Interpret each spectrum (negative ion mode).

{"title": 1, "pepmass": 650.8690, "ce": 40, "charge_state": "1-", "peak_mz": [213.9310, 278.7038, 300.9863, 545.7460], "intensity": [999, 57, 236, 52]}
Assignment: Likely inorganic or metal-containing ion. (p = 0.65). RT 403 s.

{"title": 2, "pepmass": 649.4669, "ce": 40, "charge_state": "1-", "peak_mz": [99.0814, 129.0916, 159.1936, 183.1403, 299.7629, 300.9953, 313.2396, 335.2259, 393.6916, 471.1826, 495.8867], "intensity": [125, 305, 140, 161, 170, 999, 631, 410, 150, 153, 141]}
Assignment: Formula: undetermined. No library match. RT 432 s.

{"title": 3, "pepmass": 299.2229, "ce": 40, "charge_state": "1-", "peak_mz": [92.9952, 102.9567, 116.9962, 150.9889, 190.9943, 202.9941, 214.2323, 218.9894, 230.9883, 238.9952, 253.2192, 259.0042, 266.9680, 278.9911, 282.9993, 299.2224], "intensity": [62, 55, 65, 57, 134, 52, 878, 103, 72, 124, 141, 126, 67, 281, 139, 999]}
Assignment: Composition C17H31O4-; not identified further. A better scan would help confirm this. The spectrum may be mixed. RT 445 s.

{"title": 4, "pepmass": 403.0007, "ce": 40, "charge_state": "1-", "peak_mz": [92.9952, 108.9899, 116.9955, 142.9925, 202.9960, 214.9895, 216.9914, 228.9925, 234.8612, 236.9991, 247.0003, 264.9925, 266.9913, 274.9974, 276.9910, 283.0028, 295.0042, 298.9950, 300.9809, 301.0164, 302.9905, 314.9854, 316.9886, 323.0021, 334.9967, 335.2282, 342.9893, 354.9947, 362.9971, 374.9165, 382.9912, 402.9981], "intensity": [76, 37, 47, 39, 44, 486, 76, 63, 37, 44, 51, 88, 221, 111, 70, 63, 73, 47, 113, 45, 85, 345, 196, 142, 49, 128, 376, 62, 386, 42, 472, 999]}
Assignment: Precursor loses HF to 382.9912. Formula: undetermined. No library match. The spectrum may be mixed. RT 406 s.

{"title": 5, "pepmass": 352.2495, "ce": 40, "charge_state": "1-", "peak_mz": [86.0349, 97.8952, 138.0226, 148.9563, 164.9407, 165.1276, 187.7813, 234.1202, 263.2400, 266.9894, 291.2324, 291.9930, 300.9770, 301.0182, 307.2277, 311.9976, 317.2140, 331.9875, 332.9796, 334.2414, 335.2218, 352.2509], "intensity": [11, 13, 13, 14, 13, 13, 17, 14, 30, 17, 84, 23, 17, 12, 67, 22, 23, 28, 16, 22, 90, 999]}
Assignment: Precursor loses NH3 to 335.2218. Formula: undetermined. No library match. The spectrum may be mixed. RT 402 s.

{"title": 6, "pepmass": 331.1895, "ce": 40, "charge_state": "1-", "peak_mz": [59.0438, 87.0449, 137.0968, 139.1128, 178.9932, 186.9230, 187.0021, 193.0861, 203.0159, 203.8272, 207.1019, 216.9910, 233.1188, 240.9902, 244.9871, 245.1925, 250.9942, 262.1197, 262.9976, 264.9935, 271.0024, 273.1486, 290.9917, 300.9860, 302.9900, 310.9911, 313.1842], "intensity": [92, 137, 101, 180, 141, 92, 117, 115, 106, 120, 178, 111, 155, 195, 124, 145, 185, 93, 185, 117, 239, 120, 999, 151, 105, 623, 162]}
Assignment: Formula: undetermined. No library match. The spectrum may be mixed. RT 422 s.

{"title": 7, "pepmass": 435.0074, "ce": 40, "charge_state": "1-", "peak_mz": [92.9952, 108.9907, 146.9870, 152.9962, 216.9907, 226.1936, 240.9915, 259.0032, 266.9905, 278.9865, 286.9940, 288.9902, 290.9902, 300.9918, 302.9940, 304.9907, 305.2278, 307.0042, 308.9961, 314.2444, 326.9918, 328.9888, 329.2696, 330.9995, 346.9966, 354.9896, 374.9960, 394.9954, 414.9981], "intensity": [124, 141, 101, 155, 126, 110, 210, 120, 111, 195, 117, 152, 221, 335, 123, 121, 99, 118, 142, 138, 407, 455, 135, 127, 181, 522, 788, 764, 999], "label": ["C3F3-", "C3F3O-", "", "C3H6FN2S2-", "", "", "C6H4F7S- loss of C8H6N2O2S", "", "", "", "", "", "", "C11H4F7S- loss of C3H6N2O2S", "", "", "", "C10H9F6S2- loss of C4HFN2O2", "", "", "C12H8F5OS2- loss of C2H2F2N2O", "", "", "", "C12H6F7O2S- loss of C2H4N2S", "", "C13H8F7NS2-•", "", "C14H9F6N2O2S2- loss of HF"]}
Assignment: Best ion formula, uncertain: C14H10F7N2O2S2-. A better scan would help confirm this. (p = 0.72) The spectrum may be mixed. RT 409 s.

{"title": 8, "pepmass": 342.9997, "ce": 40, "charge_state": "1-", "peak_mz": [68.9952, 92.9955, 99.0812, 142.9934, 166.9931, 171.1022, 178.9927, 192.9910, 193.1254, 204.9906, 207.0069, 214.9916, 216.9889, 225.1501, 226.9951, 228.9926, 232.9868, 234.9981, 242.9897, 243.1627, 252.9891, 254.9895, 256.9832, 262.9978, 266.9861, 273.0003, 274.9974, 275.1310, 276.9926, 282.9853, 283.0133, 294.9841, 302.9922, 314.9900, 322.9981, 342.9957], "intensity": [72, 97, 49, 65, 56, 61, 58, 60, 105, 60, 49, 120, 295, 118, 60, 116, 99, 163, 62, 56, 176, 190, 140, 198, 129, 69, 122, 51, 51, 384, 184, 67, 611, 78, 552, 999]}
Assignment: Formula: undetermined. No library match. The spectrum may be mixed. RT 400 s.

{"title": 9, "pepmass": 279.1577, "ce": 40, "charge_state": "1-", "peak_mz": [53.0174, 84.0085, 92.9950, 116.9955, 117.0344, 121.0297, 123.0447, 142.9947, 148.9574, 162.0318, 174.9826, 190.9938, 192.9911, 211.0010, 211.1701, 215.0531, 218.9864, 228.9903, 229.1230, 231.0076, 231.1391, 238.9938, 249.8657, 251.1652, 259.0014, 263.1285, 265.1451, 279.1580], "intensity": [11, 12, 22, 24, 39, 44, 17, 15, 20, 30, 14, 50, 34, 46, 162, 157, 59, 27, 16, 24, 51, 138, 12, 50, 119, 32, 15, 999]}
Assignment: Formula: undetermined. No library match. The spectrum may be mixed. RT 420 s.

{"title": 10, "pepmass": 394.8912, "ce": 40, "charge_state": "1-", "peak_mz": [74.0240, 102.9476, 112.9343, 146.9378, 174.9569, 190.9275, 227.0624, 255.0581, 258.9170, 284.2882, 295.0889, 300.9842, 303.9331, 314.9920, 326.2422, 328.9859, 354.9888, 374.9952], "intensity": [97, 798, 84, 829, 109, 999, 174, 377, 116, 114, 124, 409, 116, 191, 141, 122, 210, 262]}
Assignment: Likely inorganic or metal-containing ion. A better scan would help confirm this. (p = 0.78) The spectrum may be mixed. RT 433 s.

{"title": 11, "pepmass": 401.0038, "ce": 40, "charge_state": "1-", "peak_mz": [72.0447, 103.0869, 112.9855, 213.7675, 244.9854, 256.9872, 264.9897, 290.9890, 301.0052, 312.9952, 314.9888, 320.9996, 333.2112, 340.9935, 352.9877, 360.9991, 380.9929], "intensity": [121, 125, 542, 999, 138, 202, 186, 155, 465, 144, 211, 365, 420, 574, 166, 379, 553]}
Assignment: Formula: undetermined. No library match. The spectrum may be mixed. RT 424 s.

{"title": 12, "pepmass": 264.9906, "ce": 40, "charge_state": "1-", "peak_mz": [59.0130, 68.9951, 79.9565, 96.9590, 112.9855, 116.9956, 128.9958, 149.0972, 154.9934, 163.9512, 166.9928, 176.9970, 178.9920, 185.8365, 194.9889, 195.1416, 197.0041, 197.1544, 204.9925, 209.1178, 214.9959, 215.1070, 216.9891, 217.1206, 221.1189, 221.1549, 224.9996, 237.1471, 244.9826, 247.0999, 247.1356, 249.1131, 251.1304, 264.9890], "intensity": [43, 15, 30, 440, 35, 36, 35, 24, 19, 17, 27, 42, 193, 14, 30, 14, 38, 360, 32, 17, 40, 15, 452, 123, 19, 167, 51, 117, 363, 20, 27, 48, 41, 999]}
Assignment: Precursor loses HF to 244.9826. Formula: undetermined. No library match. The spectrum may be mixed. RT 405 s.

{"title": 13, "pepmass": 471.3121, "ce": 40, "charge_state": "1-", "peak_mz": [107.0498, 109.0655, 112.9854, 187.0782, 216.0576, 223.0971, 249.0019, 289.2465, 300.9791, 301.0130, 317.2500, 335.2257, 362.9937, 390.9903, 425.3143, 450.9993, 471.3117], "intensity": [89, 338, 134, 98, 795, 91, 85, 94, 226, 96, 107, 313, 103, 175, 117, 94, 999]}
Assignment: Formula: undetermined. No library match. The spectrum may be mixed. RT 435 s.

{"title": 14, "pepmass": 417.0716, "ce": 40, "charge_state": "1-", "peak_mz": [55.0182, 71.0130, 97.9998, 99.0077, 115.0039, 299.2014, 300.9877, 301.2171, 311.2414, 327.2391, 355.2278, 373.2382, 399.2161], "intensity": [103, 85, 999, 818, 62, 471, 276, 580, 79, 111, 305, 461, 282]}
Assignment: Formula: undetermined. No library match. The spectrum may be mixed. RT 451 s.

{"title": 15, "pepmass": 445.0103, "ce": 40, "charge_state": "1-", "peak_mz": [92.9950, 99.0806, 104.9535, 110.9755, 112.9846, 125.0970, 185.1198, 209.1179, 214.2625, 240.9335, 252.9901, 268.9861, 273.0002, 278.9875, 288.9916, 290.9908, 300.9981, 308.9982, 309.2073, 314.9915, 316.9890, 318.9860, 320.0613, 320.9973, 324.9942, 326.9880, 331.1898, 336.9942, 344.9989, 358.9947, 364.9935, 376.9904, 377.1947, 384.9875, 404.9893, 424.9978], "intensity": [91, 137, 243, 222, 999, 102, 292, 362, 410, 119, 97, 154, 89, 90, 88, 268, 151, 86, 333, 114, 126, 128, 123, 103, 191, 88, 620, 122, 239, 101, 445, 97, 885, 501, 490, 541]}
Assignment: Precursor loses C2H4O2 to 384.9875. Formula: undetermined. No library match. The spectrum may be mixed. RT 399 s.

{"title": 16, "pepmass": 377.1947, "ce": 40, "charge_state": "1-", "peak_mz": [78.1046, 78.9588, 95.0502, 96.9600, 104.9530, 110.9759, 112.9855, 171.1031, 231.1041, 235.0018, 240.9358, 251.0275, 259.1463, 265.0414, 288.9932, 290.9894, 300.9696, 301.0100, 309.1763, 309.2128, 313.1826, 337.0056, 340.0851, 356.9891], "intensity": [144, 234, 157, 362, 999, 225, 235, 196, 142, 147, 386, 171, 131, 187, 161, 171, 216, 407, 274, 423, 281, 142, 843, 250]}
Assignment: Best ion formula, uncertain: C19H30NaO6-. Another ion of the same compound would help confirm this. Much of the strong signal is not assigned to this ion. The spectrum may be mixed. RT 451 s.

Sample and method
Organism or sample type: Triticum aestivum
Mass spectrometer: Thermo Q Exactive HF-X Orbitrap
Sample: material: grain; extract: 80% methanol; strain: Zhoumai 22; method: negative polarity, C18; sample source: wheat grains; cultivar: ZM22
Study: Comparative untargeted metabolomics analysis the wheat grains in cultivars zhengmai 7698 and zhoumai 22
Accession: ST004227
